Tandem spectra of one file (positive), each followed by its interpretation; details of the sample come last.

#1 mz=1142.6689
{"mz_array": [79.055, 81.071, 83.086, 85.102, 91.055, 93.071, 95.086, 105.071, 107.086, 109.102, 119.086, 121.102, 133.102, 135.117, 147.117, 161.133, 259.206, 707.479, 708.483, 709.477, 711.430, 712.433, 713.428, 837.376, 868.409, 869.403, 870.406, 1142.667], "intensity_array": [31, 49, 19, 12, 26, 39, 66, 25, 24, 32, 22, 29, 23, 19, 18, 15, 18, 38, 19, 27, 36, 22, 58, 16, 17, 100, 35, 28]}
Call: Low-mass fragments fit 147.117 C11H15+, 135.117 C10H15+, 133.102 C10H13+, 121.102 C9H13+, 119.086 C9H11+, 109.102 C8H13+, 107.086 C8H11+, 105.071 C8H9+, 95.086 C7H11+, 93.071 C7H9+, 91.055 C7H7+, 85.102 C6H13+, 83.086 C6H11+, 81.071 C6H9+, 79.055 C6H7+. Often a marker: 91.055 (benzyl or tropylium); isomers are possible. RT = 14.7 min

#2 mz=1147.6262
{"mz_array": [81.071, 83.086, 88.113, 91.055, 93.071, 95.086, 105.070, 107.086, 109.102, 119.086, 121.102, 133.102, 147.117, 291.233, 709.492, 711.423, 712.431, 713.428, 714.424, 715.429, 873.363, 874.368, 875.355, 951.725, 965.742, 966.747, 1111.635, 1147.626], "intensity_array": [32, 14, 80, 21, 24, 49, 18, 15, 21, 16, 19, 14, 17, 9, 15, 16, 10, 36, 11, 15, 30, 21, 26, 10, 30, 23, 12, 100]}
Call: Low-mass fragments fit 133.102 C10H13+, 121.102 C9H13+, 119.086 C9H11+, 109.102 C8H13+, 107.086 C8H11+, 105.070 C8H9+, 95.086 C7H11+, 93.071 C7H9+, 91.055 C7H7+, 88.113 C5H14N+, 83.086 C6H11+, 81.071 C6H9+. Often a marker: 91.055 (benzyl or tropylium); isomers are possible. RT = 14.7 min

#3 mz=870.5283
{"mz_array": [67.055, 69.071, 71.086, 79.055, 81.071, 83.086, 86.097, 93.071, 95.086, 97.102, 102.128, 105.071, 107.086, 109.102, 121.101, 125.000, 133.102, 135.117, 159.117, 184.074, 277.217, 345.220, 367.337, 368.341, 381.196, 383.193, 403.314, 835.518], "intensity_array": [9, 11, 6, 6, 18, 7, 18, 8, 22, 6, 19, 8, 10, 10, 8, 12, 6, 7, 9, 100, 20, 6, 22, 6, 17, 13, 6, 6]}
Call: Low-mass fragments fit 135.117 C10H15+, 133.102 C10H13+, 121.101 C9H13+, 109.102 C8H13+, 107.086 C8H11+, 105.071 C8H9+, 102.128 C6H16N+, 97.102 C7H13+, 95.086 C7H11+, 93.071 C7H9+, 86.097 C5H12N+, 83.086 C6H11+, 81.071 C6H9+, 79.055 C6H7+, 71.086 C5H11+, 69.071 C5H9+, 67.055 C5H7+. RT = 14.7 min

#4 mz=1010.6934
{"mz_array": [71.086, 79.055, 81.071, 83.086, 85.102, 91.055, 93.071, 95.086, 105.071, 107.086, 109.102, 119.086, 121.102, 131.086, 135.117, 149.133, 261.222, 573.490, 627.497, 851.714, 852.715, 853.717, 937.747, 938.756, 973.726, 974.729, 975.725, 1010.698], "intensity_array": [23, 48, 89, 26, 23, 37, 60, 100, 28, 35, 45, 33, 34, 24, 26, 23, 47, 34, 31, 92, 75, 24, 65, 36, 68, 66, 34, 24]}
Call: Low-mass fragments fit 149.133 C11H17+, 135.117 C10H15+, 131.086 C10H11+, 121.102 C9H13+, 119.086 C9H11+, 109.102 C8H13+, 107.086 C8H11+, 105.071 C8H9+, 95.086 C7H11+, 93.071 C7H9+, 91.055 C7H7+, 85.102 C6H13+, 83.086 C6H11+, 81.071 C6H9+, 79.055 C6H7+, 71.086 C5H11+. Often a marker: 91.055 (benzyl or tropylium); isomers are possible. RT = 14.7 min

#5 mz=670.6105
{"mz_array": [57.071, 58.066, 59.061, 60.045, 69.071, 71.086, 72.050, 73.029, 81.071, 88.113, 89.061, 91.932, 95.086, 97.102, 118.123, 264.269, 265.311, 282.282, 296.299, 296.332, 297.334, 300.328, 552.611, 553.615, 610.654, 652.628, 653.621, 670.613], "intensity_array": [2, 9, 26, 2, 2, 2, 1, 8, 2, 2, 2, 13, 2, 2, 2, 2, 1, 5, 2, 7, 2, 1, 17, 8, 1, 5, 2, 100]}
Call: Ion formula C42H81NNaO3+; adduct and structure open. This ion alone may not settle the call. RT = 14.7 min

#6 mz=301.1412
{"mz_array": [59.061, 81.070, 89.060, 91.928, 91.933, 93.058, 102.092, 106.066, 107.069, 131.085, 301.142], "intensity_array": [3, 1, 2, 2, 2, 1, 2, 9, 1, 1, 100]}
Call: Formula candidates: C14H17N6O2+, score 0.37. Low-mass fragments fit 106.066 C7H8N+, 89.060 C4H9O2+, 81.070 C6H9+, 59.061 C2H7N2+. Often a marker: 89.060 (polyethylene glycol unit); isomers are possible. RT = 14.7 min

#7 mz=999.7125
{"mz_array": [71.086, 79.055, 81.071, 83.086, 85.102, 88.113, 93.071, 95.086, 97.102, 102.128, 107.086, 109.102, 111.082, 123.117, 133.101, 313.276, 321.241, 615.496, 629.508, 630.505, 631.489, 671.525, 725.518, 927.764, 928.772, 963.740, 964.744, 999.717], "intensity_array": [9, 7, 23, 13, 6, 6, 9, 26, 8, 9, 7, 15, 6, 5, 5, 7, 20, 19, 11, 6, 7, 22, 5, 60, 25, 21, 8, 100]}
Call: Neutral losses: HCl to 963.740. Low-mass fragments fit 123.117 C9H15+, 111.082 C7H11O+, 109.102 C8H13+, 107.086 C8H11+, 102.128 C6H16N+, 97.102 C7H13+, 95.086 C7H11+, 93.071 C7H9+, 88.113 C5H14N+, 85.102 C6H13+, 83.086 C6H11+, 81.071 C6H9+, 79.055 C6H7+, 71.086 C5H11+. RT = 14.7 min

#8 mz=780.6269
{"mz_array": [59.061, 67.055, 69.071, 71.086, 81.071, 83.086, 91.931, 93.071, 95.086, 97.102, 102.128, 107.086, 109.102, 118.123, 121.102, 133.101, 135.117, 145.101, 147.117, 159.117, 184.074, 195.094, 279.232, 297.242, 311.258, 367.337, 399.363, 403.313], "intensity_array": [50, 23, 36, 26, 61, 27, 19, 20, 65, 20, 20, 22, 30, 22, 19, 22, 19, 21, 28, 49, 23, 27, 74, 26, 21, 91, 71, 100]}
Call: Low-mass fragments fit 147.117 C11H15+, 135.117 C10H15+, 121.102 C9H13+, 118.123 C6H16NO+, 109.102 C8H13+, 107.086 C8H11+, 102.128 C6H16N+, 97.102 C7H13+, 95.086 C7H11+, 93.071 C7H9+, 83.086 C6H11+, 81.071 C6H9+, 71.086 C5H11+, 69.071 C5H9+, 67.055 C5H7+, 59.061 C2H7N2+. RT = 14.7 min

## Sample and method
Organism or sample type: Homo sapiens
Instrument: Q-Exactive
Preparation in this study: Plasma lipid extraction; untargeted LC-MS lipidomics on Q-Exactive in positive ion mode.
Clinical group: early-stage lung cancer
Method: positive mode LC-MS, Q-Exactive
Material: plasma
Title: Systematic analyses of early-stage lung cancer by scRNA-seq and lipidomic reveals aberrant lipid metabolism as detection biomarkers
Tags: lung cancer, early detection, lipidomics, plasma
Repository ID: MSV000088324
